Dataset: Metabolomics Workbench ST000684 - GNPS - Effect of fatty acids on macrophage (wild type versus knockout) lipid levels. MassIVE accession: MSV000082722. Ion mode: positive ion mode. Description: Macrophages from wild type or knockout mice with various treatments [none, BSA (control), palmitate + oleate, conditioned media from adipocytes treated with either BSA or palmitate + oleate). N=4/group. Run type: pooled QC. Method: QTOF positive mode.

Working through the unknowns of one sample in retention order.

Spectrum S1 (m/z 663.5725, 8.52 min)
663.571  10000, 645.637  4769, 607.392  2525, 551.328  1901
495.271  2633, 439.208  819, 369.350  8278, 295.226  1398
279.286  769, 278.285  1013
Ion formula C45H75O3+; adduct and structure open. A better scan would help confirm this.

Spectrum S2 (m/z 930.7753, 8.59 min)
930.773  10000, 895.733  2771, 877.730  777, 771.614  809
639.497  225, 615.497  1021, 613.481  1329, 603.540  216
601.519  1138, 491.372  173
Likely formula C57H100O8 ([M+NH4]+, ion C57H104NO8+). Likely class: Glycerolipids. Estimated probability 0.92.
Peak formulas, by exact mass: 491.372 = C30H51O5+ | 601.519 = C39H69O4+ | 613.481 = C39H65O5+ | 615.497 = C39H67O5+ | 771.614 = C48H83O7+ | 877.730 = C57H97O6+ (2 H2O + NH3 lost) | 895.733 = C57H99O7+ (H2O + NH3 lost) | 930.773 = C57H104NO8+ precursor

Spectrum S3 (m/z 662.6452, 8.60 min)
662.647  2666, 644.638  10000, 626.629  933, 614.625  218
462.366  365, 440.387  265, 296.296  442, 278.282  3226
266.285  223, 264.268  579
Ion formula C43H84NO3+; adduct and structure open. A better scan would help confirm this.

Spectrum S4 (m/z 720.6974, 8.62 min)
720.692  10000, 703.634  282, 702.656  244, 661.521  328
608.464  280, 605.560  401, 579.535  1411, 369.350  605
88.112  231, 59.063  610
Tentative composition C48H91NNaO+. Estimated probability 0.53.
Peak formulas, by exact mass: 88.112 = C5H14N+ | 579.535 = C38H70NNaO+• | 605.560 = C41H74NaO+ | 720.692 = C48H91NNaO+ precursor

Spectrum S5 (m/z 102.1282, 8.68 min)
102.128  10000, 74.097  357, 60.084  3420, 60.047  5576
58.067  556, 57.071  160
Tentative composition C6H16N+.

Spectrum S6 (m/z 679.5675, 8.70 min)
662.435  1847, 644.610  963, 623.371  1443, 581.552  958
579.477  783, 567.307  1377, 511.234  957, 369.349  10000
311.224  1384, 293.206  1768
Tentative composition C45H75O4+. Likely class: Steroids and steroid derivatives. Estimated probability 0.79.
Peak formulas, by exact mass: 369.349 = C27H45+ | 579.477 = C39H63O3+

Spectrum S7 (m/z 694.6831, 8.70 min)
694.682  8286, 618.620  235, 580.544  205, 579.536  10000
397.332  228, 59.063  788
Likely inorganic or metal-containing ion. Estimated probability 0.80.

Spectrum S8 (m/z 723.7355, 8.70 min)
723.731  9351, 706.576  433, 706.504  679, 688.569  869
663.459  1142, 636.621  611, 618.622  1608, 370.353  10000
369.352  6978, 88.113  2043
Ranked ion formulas (unconfirmed): C46H95N2O3+ (score 0.24, explains 36%).

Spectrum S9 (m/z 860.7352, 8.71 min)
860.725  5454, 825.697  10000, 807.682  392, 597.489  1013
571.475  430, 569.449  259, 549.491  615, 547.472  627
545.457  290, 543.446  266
Likely formula C53H94O7 ([M+NH4]+, ion C53H98NO7+). Likely class: Glycerolipids. Estimated probability 0.95.
Peak formulas, by exact mass: 547.472 = C35H63O4+ | 571.475 = C37H63O4+ | 825.697 = C53H93O6+ (H2O + NH3 lost) | 860.725 = C53H98NO7+ precursor

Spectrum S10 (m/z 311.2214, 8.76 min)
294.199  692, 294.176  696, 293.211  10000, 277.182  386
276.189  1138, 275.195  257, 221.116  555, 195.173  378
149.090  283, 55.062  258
A weak lead: FA 18:3;O2, C18H30O4, [M+H]+. Estimated probability 0.52.
Peak formulas, by exact mass: 293.211 = C18H29O3+ (H2O lost)

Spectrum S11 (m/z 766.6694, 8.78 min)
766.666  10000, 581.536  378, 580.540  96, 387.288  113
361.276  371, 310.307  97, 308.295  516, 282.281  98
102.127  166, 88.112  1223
Fragments with one fitting formula: 102.127 C6H16N+, 88.112 C5H14N+.

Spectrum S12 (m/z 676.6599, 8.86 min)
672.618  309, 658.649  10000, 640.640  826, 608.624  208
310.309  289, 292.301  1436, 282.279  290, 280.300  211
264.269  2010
A weak lead: Cer 44:2;O2, C44H85NO3, [M+H]+. Estimated probability 0.99.
Peak formulas, by exact mass: 264.269 = C18H34N+ | 292.301 = C20H38N+ | 640.640 = C44H82NO+ (2 H2O lost) | 658.649 = C44H84NO2+ (H2O lost)

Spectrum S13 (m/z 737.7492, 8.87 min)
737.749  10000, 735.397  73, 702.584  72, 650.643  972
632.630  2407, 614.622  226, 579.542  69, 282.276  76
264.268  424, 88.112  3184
Fragments with one fitting formula: 88.112 C5H14N+. Ranked ion formulas (unconfirmed): C47H97N2O3+ (score 0.35, explains 52%).

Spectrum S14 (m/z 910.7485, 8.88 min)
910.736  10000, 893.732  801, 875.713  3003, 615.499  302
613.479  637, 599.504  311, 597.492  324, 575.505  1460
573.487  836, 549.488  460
Tentative composition C57H100NO7+.
Peak formulas, by exact mass: 549.488 = C35H65O4+ | 573.487 = C37H65O4+ | 575.505 = C37H67O4+ | 599.504 = C39H67O4+ | 613.479 = C39H65O5+ | 615.499 = C39H67O5+ | 875.713 = C57H95O6+ (H2O + NH3 lost)

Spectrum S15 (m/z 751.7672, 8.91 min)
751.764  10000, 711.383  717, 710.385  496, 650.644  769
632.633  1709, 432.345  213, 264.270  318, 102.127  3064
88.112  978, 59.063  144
Fragments with one fitting formula: 102.127 C6H16N+, 88.112 C5H14N+. Ranked ion formulas (unconfirmed): C48H99N2O3+ (score 0.08, explains 39%).

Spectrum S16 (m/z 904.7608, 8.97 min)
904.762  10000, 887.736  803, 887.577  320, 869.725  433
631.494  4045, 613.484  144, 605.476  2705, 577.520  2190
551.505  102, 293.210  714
Tentative composition C55H102NO8+.
Peak formulas, by exact mass: 293.210 = C18H29O3+ | 577.520 = C37H69O4+ | 605.476 = C37H65O6+ | 631.494 = C39H67O6+ | 869.725 = C55H97O7+ (H2O + NH3 lost) | 887.736 = C55H99O8+ (NH3 lost) | 904.762 = C55H102NO8+ precursor

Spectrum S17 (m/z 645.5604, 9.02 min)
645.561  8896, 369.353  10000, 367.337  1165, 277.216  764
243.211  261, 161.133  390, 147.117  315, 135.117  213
A weak lead: CE 18:4, C45H72O2, [M+H]+. Estimated probability 0.60.
Peak formulas, by exact mass: 277.216 = C18H29O2+ | 367.337 = C27H43+ | 369.353 = C27H45+ | 645.561 = C45H73O2+ precursor

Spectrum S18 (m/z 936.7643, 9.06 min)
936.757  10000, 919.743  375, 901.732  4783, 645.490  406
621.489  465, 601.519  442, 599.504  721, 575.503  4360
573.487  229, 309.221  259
Ion formula C57H103NNaO7+; adduct and structure open. This ion alone may not settle the call. Estimated probability 0.94.
Peak formulas, by exact mass: 309.221 = C22H29O+ | 936.757 = C57H103NNaO7+ precursor

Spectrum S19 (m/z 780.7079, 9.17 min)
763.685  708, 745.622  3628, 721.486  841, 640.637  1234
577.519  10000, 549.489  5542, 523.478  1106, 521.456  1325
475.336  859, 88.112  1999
Tentative composition C48H94NO6+.
Peak formulas, by exact mass: 521.456 = C33H61O4+ | 549.489 = C35H65O4+ | 577.519 = C37H69O4+ | 763.685 = C48H91O6+ (NH3 lost)

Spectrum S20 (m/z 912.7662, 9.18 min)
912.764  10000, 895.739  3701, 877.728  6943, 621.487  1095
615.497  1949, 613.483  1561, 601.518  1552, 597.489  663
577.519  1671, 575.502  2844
Tentative composition C57H102NO7+.
Peak formulas, by exact mass: 575.502 = C37H67O4+ | 577.519 = C37H69O4+ | 597.489 = C39H65O4+ | 601.518 = C39H69O4+ | 613.483 = C39H65O5+ | 615.497 = C39H67O5+ | 877.728 = C57H97O6+ (H2O + NH3 lost) | 895.739 = C57H99O7+ (NH3 lost) | 912.764 = C57H102NO7+ precursor

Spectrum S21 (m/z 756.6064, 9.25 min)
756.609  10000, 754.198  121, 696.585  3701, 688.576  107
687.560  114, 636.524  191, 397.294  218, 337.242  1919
Mass differences fit C2H4O2 to 696.585. Ranked ion formulas (unconfirmed): C47H83NO4P+ (score 0.08, explains 94%).

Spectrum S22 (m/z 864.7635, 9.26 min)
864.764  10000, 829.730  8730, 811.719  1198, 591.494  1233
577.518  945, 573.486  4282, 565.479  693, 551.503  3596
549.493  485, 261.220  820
Likely formula C53H98O7 ([M+NH4]+, ion C53H102NO7+). Likely class: Glycerolipids. Estimated probability 0.81.
Peak formulas, by exact mass: 261.220 = C18H29O+ | 551.503 = C35H67O4+ | 565.479 = C35H65O5+ | 577.518 = C37H69O4+ | 591.494 = C37H67O5+ | 811.719 = C53H95O5+ (2 H2O + NH3 lost) | 829.730 = C53H97O6+ (H2O + NH3 lost) | 864.764 = C53H102NO7+ precursor

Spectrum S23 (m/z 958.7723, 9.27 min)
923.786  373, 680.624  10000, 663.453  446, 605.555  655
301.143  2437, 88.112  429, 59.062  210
Tentative composition C56H105NNaO9+. This ion alone may not settle the call.

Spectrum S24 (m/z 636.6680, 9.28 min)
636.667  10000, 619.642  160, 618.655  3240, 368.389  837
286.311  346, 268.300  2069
[M+H]+ of C42H85NO2; a weak lead is N-[(2S,3R)-3-hydroxyoctadecan-2-yl]tetracosanamide, CCCCCCCCCCCCCCCCCCCCCCCC(=O)NC(C)C(O)CCCCCCCCCCCCCCC or something close to it. Estimated probability 0.53.
Peak formulas, by exact mass: 268.300 = C18H38N+ | 286.311 = C18H40NO+ | 368.389 = C24H50NO+ | 618.655 = C42H84NO+ (H2O lost) | 619.642 = C42H83O2+ (NH3 lost) | 636.667 = C42H86NO2+ precursor
Candidates for C42H85NO2 [M+H]+, with the chance of each: N-[(2S,3R)-3-hydroxyoctadecan-2-yl]tetracosanamide, CCCCCCCCCCCCCCCCCCCCCCCC(=O)NC(C)C(O)CCCCCCCCCCCCCCC 0.53 | N-(1-hydroxyoctadecan-2-yl)tetracosanamide, CCCCCCCCCCCCCCCCCCCCCCCC(=O)NC(CO)CCCCCCCCCCCCCCCC 0.05 | other 0.42

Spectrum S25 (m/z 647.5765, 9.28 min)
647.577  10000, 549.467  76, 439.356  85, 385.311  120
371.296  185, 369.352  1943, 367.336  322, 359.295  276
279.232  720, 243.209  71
A weak lead: CE 18:3, C45H74O2, [M+H]+. Estimated probability 0.52.
Peak formulas, by exact mass: 279.232 = C18H31O2+ | 359.295 = C24H39O2+ | 367.336 = C27H43+ | 369.352 = C27H45+ | 371.296 = C25H39O2+ | 385.311 = C26H41O2+ | 439.356 = C30H47O2+ | 647.577 = C45H75O2+ precursor

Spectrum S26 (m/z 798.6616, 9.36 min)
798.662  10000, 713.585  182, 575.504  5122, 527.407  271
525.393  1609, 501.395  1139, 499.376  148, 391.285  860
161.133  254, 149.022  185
Tentative composition C50H88NO6+.
Peak formulas, by exact mass: 161.133 = C12H17+ | 391.285 = C24H39O4+ | 501.395 = C32H53O4+ | 525.393 = C34H53O4+ | 527.407 = C34H55O4+ | 575.504 = C37H67O4+ | 798.662 = C50H88NO6+ precursor

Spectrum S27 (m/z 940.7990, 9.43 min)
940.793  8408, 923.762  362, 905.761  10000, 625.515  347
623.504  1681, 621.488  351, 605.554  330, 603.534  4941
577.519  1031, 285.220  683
Tentative composition C59H106NO7+.
Peak formulas, by exact mass: 285.220 = C20H29O+ | 577.519 = C37H69O4+ | 603.534 = C39H71O4+ | 623.504 = C41H67O4+ | 905.761 = C59H101O6+ (H2O + NH3 lost) | 940.793 = C59H106NO7+ precursor

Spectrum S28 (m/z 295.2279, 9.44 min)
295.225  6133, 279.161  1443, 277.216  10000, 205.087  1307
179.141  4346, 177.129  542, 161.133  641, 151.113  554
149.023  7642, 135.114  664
Mass differences fit H2O to 277.216.

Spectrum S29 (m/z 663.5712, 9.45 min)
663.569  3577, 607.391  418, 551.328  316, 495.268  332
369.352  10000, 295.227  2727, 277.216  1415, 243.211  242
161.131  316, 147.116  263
Likely formula C45H74O3 ([M+H]+, ion C45H75O3+). Likely class: Steroids and steroid derivatives. Estimated probability 1.00.
Peak formulas, by exact mass: 277.216 = C18H29O2+ | 295.227 = C18H31O3+ | 369.352 = C27H45+ | 663.569 = C45H75O3+ precursor
Candidates for C45H74O3 [M+H]+, with the chance of each: CCCCCc1oc(CCCCCCC(=O)OC2CCC3(C)C(=CCC4C3CCC3(C)C(C(C)CCCC(C)C)CCC43)C2)c(C)c1C 0.14 | other 0.86

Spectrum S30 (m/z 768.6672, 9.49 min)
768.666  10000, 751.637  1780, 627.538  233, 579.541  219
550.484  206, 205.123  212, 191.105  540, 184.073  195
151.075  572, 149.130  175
Mass differences fit NH3 to 751.637.

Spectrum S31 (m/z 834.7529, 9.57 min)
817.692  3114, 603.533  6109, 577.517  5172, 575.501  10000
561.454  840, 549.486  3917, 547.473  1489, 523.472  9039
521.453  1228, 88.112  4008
Tentative composition C52H100NO6+. Estimated probability 0.63.
Peak formulas, by exact mass: 521.453 = C33H61O4+ | 523.472 = C33H63O4+ | 547.473 = C35H63O4+ | 549.486 = C35H65O4+ | 575.501 = C37H67O4+ | 577.517 = C37H69O4+ | 603.533 = C39H71O4+

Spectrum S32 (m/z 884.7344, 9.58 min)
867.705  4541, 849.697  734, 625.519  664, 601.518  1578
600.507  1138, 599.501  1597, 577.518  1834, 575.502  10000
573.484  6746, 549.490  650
Tentative composition C55H98NO7+.
Peak formulas, by exact mass: 573.484 = C37H65O4+ | 575.502 = C37H67O4+ | 577.518 = C37H69O4+ | 599.501 = C39H67O4+ | 600.507 = C39H68O4+• | 601.518 = C39H69O4+ | 625.519 = C41H69O4+ | 849.697 = C55H93O6+ (H2O + NH3 lost) | 867.705 = C55H95O7+ (NH3 lost)

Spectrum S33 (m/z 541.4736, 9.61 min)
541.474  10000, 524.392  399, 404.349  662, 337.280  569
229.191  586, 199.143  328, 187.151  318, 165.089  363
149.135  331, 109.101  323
Fragments with one fitting formula: 109.101 C8H13+.

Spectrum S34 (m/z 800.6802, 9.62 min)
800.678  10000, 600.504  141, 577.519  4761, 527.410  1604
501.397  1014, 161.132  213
Tentative composition C50H90NO6+.
Peak formulas, by exact mass: 161.132 = C12H17+ | 527.410 = C34H55O4+ | 577.519 = C37H69O4+ | 800.678 = C50H90NO6+ precursor
